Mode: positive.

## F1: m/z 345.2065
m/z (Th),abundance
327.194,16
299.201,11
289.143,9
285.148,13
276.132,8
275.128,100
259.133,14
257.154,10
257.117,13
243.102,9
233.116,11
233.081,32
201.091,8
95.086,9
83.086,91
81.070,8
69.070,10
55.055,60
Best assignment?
Low-mass fragments fit 95.086 C7H11+, 83.086 C6H11+, 81.070 C6H9+, 69.070 C5H9+. No confident formula. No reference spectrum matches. RT = 391 s

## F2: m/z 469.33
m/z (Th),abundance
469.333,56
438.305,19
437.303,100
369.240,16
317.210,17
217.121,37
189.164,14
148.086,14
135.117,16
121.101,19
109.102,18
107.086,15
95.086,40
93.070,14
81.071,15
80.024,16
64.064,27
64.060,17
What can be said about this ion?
Low-mass fragments fit 135.117 C10H15+, 109.102 C8H13+, 107.086 C8H11+, 95.086 C7H11+, 93.070 C7H9+, 81.071 C6H9+, 80.024 C3H2N3+. No confident formula. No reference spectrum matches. RT = 393 s

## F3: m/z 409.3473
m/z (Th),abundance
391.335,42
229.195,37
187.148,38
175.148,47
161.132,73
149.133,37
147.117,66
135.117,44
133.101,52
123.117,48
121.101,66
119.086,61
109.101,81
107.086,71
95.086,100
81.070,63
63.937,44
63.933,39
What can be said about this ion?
Low-mass fragments fit 161.132 C12H17+, 149.133 C11H17+, 147.117 C11H15+, 135.117 C10H15+, 123.117 C9H15+, 119.086 C9H11+, 109.101 C8H13+, 107.086 C8H11+, 95.086 C7H11+, 81.070 C6H9+. No confident formula. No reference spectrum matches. RT = 378 s

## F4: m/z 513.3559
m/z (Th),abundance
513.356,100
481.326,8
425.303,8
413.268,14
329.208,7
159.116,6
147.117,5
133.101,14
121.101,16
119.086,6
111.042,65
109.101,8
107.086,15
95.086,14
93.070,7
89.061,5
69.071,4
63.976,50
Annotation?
Low-mass fragments fit 159.116 C12H15+, 147.117 C11H15+, 119.086 C9H11+, 109.101 C8H13+, 107.086 C8H11+, 95.086 C7H11+, 93.070 C7H9+, 69.071 C5H9+. No confident formula. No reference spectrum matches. RT = 390 s

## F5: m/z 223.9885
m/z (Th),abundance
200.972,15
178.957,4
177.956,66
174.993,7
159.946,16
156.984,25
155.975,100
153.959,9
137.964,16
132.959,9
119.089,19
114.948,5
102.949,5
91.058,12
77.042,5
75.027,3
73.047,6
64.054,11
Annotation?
Reads as inorganic or metal-containing ion. Estimated probability 0.80. RT = 378 s

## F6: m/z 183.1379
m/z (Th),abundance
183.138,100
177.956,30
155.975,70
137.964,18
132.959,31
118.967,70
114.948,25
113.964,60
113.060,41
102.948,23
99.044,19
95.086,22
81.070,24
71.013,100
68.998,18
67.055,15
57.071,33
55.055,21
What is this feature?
Low-mass fragments fit 113.060 C6H9O2+, 99.044 C5H7O2+, 95.086 C7H11+, 81.070 C6H9+, 71.013 C3H3O2+, 67.055 C5H7+, 57.071 C4H9+, 55.055 C4H7+. No confident formula. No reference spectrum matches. RT = 377 s

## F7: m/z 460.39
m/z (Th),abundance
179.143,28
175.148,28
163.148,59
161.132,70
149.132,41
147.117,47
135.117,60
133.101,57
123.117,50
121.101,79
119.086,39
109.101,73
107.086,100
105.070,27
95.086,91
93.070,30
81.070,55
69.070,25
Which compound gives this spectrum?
Low-mass fragments fit 163.148 C12H19+, 161.132 C12H17+, 149.132 C11H17+, 147.117 C11H15+, 135.117 C10H15+, 123.117 C9H15+, 119.086 C9H11+, 109.101 C8H13+, 107.086 C8H11+, 105.070 C8H9+, 95.086 C7H11+, 93.070 C7H9+, 81.070 C6H9+, 69.070 C5H9+. No confident formula. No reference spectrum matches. RT = 376 s

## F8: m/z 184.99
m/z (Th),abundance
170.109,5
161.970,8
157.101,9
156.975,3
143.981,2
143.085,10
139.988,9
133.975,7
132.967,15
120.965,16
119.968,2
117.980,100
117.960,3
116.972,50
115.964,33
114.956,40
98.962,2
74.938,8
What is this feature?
Reads as inorganic or metal-containing ion. Estimated probability 0.80. RT = 385 s

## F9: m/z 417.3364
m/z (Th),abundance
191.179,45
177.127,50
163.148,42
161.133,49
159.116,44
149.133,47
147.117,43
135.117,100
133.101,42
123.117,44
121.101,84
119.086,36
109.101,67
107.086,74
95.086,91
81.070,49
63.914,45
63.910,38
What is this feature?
Low-mass fragments fit 161.133 C12H17+, 159.116 C12H15+, 149.133 C11H17+, 147.117 C11H15+, 135.117 C10H15+, 123.117 C9H15+, 119.086 C9H11+, 109.101 C8H13+, 107.086 C8H11+, 95.086 C7H11+, 81.070 C6H9+. No confident formula. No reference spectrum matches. RT = 381 s

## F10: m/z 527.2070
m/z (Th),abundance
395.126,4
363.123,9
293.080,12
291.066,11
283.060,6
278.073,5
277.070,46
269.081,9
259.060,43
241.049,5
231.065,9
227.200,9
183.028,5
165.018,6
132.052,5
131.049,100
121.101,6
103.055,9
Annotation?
Low-mass fragments fit 103.055 C8H7+. No confident formula. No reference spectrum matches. RT = 381 s

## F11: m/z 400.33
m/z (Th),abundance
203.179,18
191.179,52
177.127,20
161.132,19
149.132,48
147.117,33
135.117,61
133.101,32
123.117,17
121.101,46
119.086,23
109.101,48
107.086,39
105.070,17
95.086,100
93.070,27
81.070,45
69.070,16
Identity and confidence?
Tentative composition C27H43O2+. The selected precursor is its M+1 isotope peak. Estimated probability 0.83. RT = 382 s

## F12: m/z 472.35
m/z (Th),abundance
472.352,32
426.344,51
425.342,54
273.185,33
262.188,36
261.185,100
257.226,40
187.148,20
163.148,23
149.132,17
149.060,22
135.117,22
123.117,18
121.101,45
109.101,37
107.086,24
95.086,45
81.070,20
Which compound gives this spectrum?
Likely formula C30H46O4 ([M+H]+, ion C30H47O4+). The selected precursor is its M+1 isotope peak. Estimated probability 0.90. RT = 374 s

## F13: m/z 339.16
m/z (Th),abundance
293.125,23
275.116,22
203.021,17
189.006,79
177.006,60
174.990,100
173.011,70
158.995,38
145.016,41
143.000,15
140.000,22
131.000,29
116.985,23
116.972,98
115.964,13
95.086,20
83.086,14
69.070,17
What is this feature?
Low-mass fragments fit 95.086 C7H11+, 83.086 C6H11+, 69.070 C5H9+. No confident formula. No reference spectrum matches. RT = 373 s

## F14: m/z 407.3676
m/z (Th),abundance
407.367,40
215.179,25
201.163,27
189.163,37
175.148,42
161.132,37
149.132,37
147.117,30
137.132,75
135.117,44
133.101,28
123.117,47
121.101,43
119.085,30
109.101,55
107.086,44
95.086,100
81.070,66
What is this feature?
Low-mass fragments fit 161.132 C12H17+, 149.132 C11H17+, 147.117 C11H15+, 137.132 C10H17+, 135.117 C10H15+, 123.117 C9H15+, 119.085 C9H11+, 109.101 C8H13+, 107.086 C8H11+, 95.086 C7H11+, 81.070 C6H9+. No confident formula. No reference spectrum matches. RT = 386 s

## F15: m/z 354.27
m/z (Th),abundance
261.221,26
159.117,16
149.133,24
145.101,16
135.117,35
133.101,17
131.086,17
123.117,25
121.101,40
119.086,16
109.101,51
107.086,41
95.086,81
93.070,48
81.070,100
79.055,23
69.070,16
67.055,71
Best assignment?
Low-mass fragments fit 149.133 C11H17+, 145.101 C11H13+, 135.117 C10H15+, 131.086 C10H11+, 123.117 C9H15+, 119.086 C9H11+, 109.101 C8H13+, 107.086 C8H11+, 95.086 C7H11+, 93.070 C7H9+, 81.070 C6H9+, 79.055 C6H7+, 69.070 C5H9+, 67.055 C5H7+. No confident formula. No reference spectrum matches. RT = 386 s

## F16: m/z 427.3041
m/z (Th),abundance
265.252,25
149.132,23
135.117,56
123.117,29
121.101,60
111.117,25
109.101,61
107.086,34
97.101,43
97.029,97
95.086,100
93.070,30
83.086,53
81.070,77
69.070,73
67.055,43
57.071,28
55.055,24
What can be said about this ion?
Low-mass fragments fit 149.132 C11H17+, 135.117 C10H15+, 123.117 C9H15+, 111.117 C8H15+, 109.101 C8H13+, 107.086 C8H11+, 97.101 C7H13+, 97.029 C5H5O2+, 95.086 C7H11+, 93.070 C7H9+, 83.086 C6H11+, 81.070 C6H9+, 69.070 C5H9+, 67.055 C5H7+, 55.055 C4H7+. No confident formula. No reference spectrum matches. RT = 385 s

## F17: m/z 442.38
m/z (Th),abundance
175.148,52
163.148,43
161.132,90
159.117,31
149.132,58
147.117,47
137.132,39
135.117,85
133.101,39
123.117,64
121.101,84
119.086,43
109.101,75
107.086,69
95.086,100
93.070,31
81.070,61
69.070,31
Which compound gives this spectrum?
Low-mass fragments fit 163.148 C12H19+, 161.132 C12H17+, 159.117 C12H15+, 149.132 C11H17+, 147.117 C11H15+, 137.132 C10H17+, 135.117 C10H15+, 123.117 C9H15+, 119.086 C9H11+, 109.101 C8H13+, 107.086 C8H11+, 95.086 C7H11+, 93.070 C7H9+, 81.070 C6H9+, 69.070 C5H9+. No confident formula. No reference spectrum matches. RT = 376 s

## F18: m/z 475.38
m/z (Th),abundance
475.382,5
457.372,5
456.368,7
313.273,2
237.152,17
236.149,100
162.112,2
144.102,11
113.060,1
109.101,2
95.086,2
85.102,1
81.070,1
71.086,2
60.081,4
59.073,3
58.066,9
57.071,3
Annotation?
Low-mass fragments fit 144.102 C7H14NO2+, 58.066 C3H8N+. No confident formula. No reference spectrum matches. RT = 382 s

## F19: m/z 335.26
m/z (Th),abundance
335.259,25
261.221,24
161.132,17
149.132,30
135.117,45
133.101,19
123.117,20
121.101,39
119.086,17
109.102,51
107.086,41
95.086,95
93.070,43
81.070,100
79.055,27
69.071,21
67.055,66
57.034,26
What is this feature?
Low-mass fragments fit 161.132 C12H17+, 149.132 C11H17+, 135.117 C10H15+, 123.117 C9H15+, 119.086 C9H11+, 109.102 C8H13+, 107.086 C8H11+, 95.086 C7H11+, 93.070 C7H9+, 81.070 C6H9+, 79.055 C6H7+, 69.071 C5H9+, 67.055 C5H7+. No confident formula. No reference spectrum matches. RT = 392 s

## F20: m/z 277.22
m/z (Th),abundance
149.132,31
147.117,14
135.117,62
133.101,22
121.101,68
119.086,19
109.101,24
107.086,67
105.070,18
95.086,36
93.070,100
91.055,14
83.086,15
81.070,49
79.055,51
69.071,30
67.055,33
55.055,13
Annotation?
Low-mass fragments fit 69.071 C5H9+, 67.055 C5H7+, 55.055 C4H7+. No confident formula. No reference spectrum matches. RT = 380 s

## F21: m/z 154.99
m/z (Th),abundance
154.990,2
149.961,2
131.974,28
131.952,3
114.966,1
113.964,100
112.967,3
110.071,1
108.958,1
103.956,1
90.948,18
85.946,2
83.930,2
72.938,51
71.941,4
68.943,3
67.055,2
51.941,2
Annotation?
Reads as inorganic or metal-containing ion. Estimated probability 0.80. RT = 387 s

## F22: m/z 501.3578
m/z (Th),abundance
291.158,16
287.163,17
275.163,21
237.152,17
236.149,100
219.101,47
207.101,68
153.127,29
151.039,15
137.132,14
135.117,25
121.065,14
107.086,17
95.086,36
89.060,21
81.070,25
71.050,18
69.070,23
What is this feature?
Low-mass fragments fit 137.132 C10H17+, 135.117 C10H15+, 121.065 C8H9O+, 107.086 C8H11+, 95.086 C7H11+, 89.060 C4H9O2+, 81.070 C6H9+, 71.050 C4H7O+, 69.070 C5H9+. No confident formula. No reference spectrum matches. RT = 389 s

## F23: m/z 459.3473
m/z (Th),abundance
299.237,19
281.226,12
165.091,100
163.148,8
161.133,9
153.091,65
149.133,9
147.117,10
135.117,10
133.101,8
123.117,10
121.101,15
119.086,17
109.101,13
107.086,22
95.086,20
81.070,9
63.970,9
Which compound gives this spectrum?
Low-mass fragments fit 163.148 C12H19+, 161.133 C12H17+, 149.133 C11H17+, 147.117 C11H15+, 135.117 C10H15+, 123.117 C9H15+, 119.086 C9H11+, 109.101 C8H13+, 107.086 C8H11+, 95.086 C7H11+, 81.070 C6H9+. No confident formula. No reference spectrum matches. RT = 378 s

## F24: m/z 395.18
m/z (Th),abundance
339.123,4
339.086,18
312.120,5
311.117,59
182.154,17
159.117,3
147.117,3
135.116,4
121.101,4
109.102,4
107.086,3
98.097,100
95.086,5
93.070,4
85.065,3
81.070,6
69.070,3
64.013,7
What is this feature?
Low-mass fragments fit 98.097 C6H12N+, 81.070 C6H9+. No confident formula. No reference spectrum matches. RT = 385 s

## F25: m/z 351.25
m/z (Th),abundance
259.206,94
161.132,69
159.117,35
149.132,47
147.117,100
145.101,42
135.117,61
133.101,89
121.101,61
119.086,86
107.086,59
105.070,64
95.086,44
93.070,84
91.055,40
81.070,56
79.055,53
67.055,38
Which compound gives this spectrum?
Low-mass fragments fit 149.132 C11H17+, 147.117 C11H15+, 145.101 C11H13+, 135.117 C10H15+, 119.086 C9H11+, 107.086 C8H11+, 105.070 C8H9+, 95.086 C7H11+, 93.070 C7H9+, 91.055 C7H7+, 81.070 C6H9+, 79.055 C6H7+, 67.055 C5H7+. No confident formula. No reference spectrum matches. RT = 386 s

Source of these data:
Species: Euphorbiaceae
Instrument: Q-Exactive Plus
Preparation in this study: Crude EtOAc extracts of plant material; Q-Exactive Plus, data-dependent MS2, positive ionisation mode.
This injection: setting: New Caledonia; material: plant crude extract; extract: ethyl acetate; method: Q-Exactive Plus, ddMS2, positive mode
Data set: New Caledonian Euphorbiaceae part1
MassIVE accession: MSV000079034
